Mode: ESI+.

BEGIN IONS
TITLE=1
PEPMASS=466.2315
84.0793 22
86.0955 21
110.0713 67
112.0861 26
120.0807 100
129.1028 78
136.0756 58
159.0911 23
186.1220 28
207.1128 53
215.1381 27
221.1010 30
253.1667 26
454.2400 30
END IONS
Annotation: By mass alone: 159.0911 C10H11N2+, 136.0756 C8H10NO+, 120.0807 C8H10N+, 112.0861 C5H10N3+, 110.0713 C5H8N3+. Commonly read as 159.0911 (tryptophan immonium), 136.0756 (tyrosine immonium), 120.0807 (phenylalanine immonium), though other structures fit. Eluted at 191 s.

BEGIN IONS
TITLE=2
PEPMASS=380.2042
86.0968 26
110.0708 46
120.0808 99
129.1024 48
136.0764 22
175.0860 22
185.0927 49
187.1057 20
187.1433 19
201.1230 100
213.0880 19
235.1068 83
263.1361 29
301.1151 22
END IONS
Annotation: By mass alone: 129.1024 C6H13N2O+, 120.0808 C8H10N+, 110.0708 C5H8N3+, 86.0968 C5H12N+. Commonly read as 120.0808 (phenylalanine immonium), 110.0708 (histidine immonium), 86.0968 (leucine or isoleucine immonium), though other structures fit. Eluted at 194 s.

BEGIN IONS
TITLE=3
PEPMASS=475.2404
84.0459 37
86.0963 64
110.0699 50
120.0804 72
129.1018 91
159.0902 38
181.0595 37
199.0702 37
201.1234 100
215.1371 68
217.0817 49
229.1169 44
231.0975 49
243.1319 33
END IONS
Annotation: By mass alone: 129.1018 C6H13N2O+, 120.0804 C8H10N+, 86.0963 C5H12N+. Commonly read as 120.0804 (phenylalanine immonium), 86.0963 (leucine or isoleucine immonium), though other structures fit. Eluted at 194 s.

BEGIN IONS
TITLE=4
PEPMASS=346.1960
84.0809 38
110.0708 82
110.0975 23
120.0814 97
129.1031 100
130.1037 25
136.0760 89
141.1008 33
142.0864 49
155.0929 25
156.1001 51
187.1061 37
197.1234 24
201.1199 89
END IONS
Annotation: Composition C15H28N3O6+; not identified further. This scan alone may not settle the call. Eluted at 186 s.

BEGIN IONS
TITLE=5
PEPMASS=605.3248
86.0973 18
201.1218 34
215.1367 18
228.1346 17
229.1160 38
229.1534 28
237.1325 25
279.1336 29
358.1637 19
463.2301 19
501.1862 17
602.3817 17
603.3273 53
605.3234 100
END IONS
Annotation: Unassigned. Eluted at 184 s.

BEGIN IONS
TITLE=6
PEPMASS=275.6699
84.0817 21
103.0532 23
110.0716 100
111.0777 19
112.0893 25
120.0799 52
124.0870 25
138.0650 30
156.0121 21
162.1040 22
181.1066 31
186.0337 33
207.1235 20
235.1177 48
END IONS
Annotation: Unassigned. Eluted at 187 s.

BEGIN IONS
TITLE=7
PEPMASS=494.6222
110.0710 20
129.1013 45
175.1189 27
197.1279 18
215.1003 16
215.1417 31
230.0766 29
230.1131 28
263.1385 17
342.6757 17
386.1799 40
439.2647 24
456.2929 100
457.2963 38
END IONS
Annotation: By mass alone: 110.0710 C5H8N3+. Commonly read as 110.0710 (histidine immonium), though other structures fit. Eluted at 185 s.

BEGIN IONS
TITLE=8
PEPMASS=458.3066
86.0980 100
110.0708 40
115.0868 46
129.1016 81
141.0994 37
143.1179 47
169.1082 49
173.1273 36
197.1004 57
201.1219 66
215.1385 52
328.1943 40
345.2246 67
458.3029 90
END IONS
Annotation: By mass alone: 143.1179 C7H15N2O+, 115.0868 C5H11N2O+, 110.0708 C5H8N3+. Commonly read as 110.0708 (histidine immonium), though other structures fit. Eluted at 191 s.

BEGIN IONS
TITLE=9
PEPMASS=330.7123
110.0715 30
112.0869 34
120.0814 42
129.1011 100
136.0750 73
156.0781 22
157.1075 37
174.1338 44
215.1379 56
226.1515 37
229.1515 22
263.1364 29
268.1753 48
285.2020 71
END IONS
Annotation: By mass alone: 112.0869 C5H10N3+. Eluted at 192 s.

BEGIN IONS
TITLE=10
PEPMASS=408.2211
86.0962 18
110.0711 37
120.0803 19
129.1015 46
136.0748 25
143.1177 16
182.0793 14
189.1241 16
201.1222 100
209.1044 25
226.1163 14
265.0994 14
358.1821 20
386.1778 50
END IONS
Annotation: By mass alone: 143.1177 C7H15N2O+, 120.0803 C8H10N+, 110.0711 C5H8N3+, 86.0962 C5H12N+. Commonly read as 120.0803 (phenylalanine immonium), 110.0711 (histidine immonium), 86.0962 (leucine or isoleucine immonium), though other structures fit. Eluted at 185 s.

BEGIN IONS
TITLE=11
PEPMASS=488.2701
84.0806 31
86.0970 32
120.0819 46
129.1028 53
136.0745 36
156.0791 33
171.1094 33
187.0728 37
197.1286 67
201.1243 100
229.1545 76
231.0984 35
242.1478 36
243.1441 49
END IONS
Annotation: Ion C21H38N5O8+, likely [M+H]+ of C21H37N5O8; structure open. This scan alone may not settle the call. (p = 0.84). Eluted at 184 s.
Fragment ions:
- m/z 84.0806 C5H10N+
- m/z 86.0970 C5H12N+
- m/z 129.1028 C6H13N2O+
- m/z 187.0728 C10H9N3O+•
- m/z 197.1286 C10H17N2O2+
- m/z 229.1545 C11H21N2O3+
- m/z 243.1441 C10H19N4O3+

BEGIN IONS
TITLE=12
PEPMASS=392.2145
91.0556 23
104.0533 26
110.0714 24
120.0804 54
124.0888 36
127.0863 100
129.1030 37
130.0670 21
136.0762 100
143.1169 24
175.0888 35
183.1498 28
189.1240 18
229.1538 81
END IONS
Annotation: By mass alone: 127.0863 C6H11N2O+, 120.0804 C8H10N+. Commonly read as 120.0804 (phenylalanine immonium), though other structures fit. Eluted at 194 s.

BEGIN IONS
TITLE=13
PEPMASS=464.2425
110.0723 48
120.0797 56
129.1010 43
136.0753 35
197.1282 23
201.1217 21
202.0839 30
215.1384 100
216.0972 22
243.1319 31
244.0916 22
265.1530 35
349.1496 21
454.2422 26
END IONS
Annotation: By mass alone: 136.0753 C8H10NO+. Commonly read as 136.0753 (tyrosine immonium), though other structures fit. Eluted at 190 s.

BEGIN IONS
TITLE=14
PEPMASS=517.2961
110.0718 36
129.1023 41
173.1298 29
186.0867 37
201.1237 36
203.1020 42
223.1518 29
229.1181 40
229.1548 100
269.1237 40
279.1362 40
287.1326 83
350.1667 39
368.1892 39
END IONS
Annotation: Ion C22H41N6O8+, likely [M+H]+ of C22H40N6O8; structure open. This scan alone may not settle the call. (p = 0.81). Eluted at 186 s.
Fragment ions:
- m/z 110.0718 C5H8N3+
- m/z 129.1023 C6H13N2O+
- m/z 186.0867 C7H12N3O3+
- m/z 201.1237 C9H17N2O3+
- m/z 203.1020 C8H15N2O4+
- m/z 223.1518 C6H19N6O3+
- m/z 229.1548 C11H21N2O3+
- m/z 350.1667 C12H24N5O7+ (C10H17NO lost)

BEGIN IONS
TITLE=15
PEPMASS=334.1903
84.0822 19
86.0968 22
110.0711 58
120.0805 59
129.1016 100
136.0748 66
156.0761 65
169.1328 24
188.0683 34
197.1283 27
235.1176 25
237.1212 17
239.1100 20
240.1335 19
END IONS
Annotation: By mass alone: 156.0761 C6H10N3O2+, 120.0805 C8H10N+, 110.0711 C5H8N3+, 86.0968 C5H12N+. Commonly read as 120.0805 (phenylalanine immonium), 110.0711 (histidine immonium), 86.0968 (leucine or isoleucine immonium), though other structures fit. Eluted at 189 s.

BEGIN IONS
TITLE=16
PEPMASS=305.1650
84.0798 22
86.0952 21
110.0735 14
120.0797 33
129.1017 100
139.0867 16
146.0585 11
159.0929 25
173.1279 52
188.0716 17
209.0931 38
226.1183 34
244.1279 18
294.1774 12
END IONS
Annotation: By mass alone: 139.0867 C7H11N2O+. Eluted at 190 s.

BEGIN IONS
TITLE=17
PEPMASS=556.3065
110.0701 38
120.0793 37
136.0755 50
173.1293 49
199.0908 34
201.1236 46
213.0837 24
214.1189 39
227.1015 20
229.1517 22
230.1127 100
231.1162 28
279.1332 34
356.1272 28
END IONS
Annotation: By mass alone: 136.0755 C8H10NO+. Commonly read as 136.0755 (tyrosine immonium), though other structures fit. Eluted at 191 s.

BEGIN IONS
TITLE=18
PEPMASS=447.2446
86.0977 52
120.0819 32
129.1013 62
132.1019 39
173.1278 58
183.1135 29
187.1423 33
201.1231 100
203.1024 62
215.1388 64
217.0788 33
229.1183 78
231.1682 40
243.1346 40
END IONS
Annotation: By mass alone: 132.1019 C6H14NO2+. Eluted at 192 s.

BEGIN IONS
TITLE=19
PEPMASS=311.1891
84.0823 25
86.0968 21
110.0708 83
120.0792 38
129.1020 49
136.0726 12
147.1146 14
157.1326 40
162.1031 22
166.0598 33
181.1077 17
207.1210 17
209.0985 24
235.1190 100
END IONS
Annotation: By mass alone: 129.1020 C6H13N2O+, 110.0708 C5H8N3+, 86.0968 C5H12N+. Commonly read as 110.0708 (histidine immonium), 86.0968 (leucine or isoleucine immonium), though other structures fit. Eluted at 184 s.

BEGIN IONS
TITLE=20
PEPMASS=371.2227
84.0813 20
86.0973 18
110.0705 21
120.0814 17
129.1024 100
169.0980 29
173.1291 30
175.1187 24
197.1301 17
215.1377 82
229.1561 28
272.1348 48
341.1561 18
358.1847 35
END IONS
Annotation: By mass alone: 129.1024 C6H13N2O+, 110.0705 C5H8N3+, 84.0813 C5H10N+. Commonly read as 110.0705 (histidine immonium), 84.0813 (lysine or pipecolate immonium), though other structures fit. Eluted at 183 s.

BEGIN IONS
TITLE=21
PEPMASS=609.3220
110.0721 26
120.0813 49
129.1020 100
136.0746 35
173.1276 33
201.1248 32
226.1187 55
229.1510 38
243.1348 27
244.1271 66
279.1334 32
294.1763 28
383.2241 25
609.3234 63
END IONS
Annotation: Ion formula probably C28H45N6O9+. (p = 0.53). Eluted at 193 s.
Fragment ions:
- m/z 120.0813 C8H10N+
- m/z 129.1020 C6H13N2O+
- m/z 136.0746 C8H10NO+
- m/z 173.1276 C8H17N2O2+
- m/z 201.1248 C12H15N3+•
- m/z 226.1187 C10H16N3O3+
- m/z 243.1348 C12H15N6+
- m/z 244.1271 C8H16N6O3+•
- m/z 279.1334 C14H19N2O4+
- m/z 294.1763 C10H24N5O5+
- m/z 383.2241 C13H31N6O7+
- m/z 609.3234 precursor

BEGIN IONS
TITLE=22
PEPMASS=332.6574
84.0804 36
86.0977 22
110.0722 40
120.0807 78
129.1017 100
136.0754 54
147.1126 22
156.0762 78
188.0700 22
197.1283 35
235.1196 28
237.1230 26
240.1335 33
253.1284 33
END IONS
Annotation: By mass alone: 120.0807 C8H10N+, 84.0804 C5H10N+. Commonly read as 120.0807 (phenylalanine immonium), 84.0804 (lysine or pipecolate immonium), though other structures fit. Eluted at 190 s.

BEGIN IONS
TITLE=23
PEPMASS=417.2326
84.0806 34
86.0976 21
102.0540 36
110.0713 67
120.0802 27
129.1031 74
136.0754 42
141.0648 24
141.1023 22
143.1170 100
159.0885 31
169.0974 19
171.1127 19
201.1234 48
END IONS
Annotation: By mass alone: 171.1127 C8H15N2O2+, 141.1023 C7H13N2O+, 136.0754 C8H10NO+, 120.0802 C8H10N+, 102.0540 C4H8NO2+, 84.0806 C5H10N+. Commonly read as 136.0754 (tyrosine immonium), 120.0802 (phenylalanine immonium), 84.0806 (lysine or pipecolate immonium), though other structures fit. Eluted at 183 s.

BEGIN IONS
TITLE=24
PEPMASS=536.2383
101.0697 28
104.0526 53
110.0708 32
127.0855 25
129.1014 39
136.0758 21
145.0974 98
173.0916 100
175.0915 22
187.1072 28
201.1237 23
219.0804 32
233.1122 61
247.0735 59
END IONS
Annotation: Ion formula probably C21H38N5O9S+. (p = 0.50). Eluted at 187 s.
Fragment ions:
- m/z 104.0526 C4H10NS+
- m/z 110.0708 C5H8N3+
- m/z 127.0855 C6H11N2O+
- m/z 129.1014 C6H13N2O+
- m/z 136.0758 C8H10NO+
- m/z 145.0974 C6H13N2O2+
- m/z 173.0916 C7H13N2O3+
- m/z 187.1072 C8H15N2O3+
- m/z 201.1237 C9H17N2O3+
- m/z 233.1122 C9H17N2O5+

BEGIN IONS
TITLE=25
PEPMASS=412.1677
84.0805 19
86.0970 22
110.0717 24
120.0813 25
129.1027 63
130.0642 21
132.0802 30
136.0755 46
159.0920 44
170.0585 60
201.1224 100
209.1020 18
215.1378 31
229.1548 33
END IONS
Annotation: By mass alone: 159.0920 C10H11N2+, 136.0755 C8H10NO+, 132.0802 C9H10N+, 130.0642 C9H8N+, 129.1027 C6H13N2O+, 120.0813 C8H10N+, 86.0970 C5H12N+, 84.0805 C5H10N+. Commonly read as 159.0920 (tryptophan immonium), 136.0755 (tyrosine immonium), 130.0642 (indole methylene), though other structures fit. Eluted at 184 s.

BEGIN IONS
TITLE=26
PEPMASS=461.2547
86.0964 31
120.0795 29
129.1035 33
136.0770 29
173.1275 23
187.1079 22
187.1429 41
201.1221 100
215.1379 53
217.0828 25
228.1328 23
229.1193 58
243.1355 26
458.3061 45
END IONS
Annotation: By mass alone: 86.0964 C5H12N+. Commonly read as 86.0964 (leucine or isoleucine immonium), though other structures fit. Eluted at 193 s.

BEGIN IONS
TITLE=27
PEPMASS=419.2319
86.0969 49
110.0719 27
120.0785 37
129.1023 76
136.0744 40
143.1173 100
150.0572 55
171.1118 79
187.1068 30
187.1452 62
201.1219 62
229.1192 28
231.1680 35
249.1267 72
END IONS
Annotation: By mass alone: 129.1023 C6H13N2O+, 86.0969 C5H12N+. Commonly read as 86.0969 (leucine or isoleucine immonium), though other structures fit. Eluted at 183 s.

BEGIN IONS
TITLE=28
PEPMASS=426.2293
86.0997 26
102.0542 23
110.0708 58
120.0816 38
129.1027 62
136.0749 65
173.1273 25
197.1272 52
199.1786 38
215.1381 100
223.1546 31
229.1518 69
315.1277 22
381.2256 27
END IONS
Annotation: By mass alone: 129.1027 C6H13N2O+, 110.0708 C5H8N3+, 102.0542 C4H8NO2+. Commonly read as 110.0708 (histidine immonium), though other structures fit. Eluted at 187 s.

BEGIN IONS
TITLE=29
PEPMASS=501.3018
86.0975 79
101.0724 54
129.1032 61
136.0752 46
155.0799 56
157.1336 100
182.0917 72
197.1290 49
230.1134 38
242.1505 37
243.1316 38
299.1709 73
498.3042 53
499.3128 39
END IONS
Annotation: Ion formula probably C22H41N6O7+. (p = 0.57). Eluted at 184 s.
Fragment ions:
- m/z 136.0752 C8H10NO+
- m/z 155.0799 C5H9N5O+•
- m/z 157.1336 C8H17N2O+
- m/z 182.0917 C8H12N3O2+
- m/z 197.1290 C10H17N2O2+
- m/z 230.1134 C9H16N3O4+
- m/z 243.1316 C9H17N5O3+•
- m/z 299.1709 C13H23N4O4+

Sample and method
Species: Homo sapiens
MS platform: maXis
Extract: ethyl acetate and methanol
Method: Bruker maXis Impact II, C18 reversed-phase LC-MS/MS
Clinical group: cystic fibrosis
Material: sputum
Study: Longitudinal CF Sputum Samples
Accession: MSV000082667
